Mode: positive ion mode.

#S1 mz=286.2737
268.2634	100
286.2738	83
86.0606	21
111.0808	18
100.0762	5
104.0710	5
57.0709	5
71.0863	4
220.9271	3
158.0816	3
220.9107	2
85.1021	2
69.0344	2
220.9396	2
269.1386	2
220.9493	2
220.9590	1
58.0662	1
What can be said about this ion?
Ion C17H36NO2+, likely [M+H]+ of C17H35NO2; structure open. (p = 0.87). tR 442 s.
Assigned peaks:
  286.2738: C17H36NO2+ (precursor)
  268.2634: C17H34NO+
  111.0808: C7H11O+
  104.0710: C4H10NO2+
  100.0762: C5H10NO+
  86.0606: C4H8NO+
  57.0709: C4H9+

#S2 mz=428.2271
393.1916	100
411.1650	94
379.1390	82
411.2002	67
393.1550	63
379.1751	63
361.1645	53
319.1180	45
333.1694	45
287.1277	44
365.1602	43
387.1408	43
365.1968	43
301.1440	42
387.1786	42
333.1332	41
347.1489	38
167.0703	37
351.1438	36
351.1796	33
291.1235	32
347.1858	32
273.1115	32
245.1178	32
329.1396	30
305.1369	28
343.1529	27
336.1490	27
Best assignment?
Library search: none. No formula scored well. Losses from the precursor: H2O + NH3 to 393.1916. tR 445 s.

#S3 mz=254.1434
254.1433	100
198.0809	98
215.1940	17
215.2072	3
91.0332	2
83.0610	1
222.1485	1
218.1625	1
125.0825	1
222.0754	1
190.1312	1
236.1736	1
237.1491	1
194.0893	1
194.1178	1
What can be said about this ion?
[M+H]+ of C11H19N5S, probably Irgarol, CSc1nc(NC2CC2)nc(NC(C)(C)C)n1. A better scan would help confirm this. (p = 0.86). tR 445 s.
Assigned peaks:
  254.1433: C11H20N5S+ (precursor)
  198.0809: C7H12N5S+ from *Nc1nc(NC2CC2)nc(SC)n1
Possible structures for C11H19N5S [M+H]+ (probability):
  Irgarol, CSc1nc(NC2CC2)nc(NC(C)(C)C)n1: 0.86
  not listed: 0.14

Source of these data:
Source given for the study: Synechococcus and Environmental
Instrument: Q-Exactive HF
Preparation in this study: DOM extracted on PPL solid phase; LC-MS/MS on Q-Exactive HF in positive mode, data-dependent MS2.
Method: Q-Exactive HF, positive mode, MS2
Study: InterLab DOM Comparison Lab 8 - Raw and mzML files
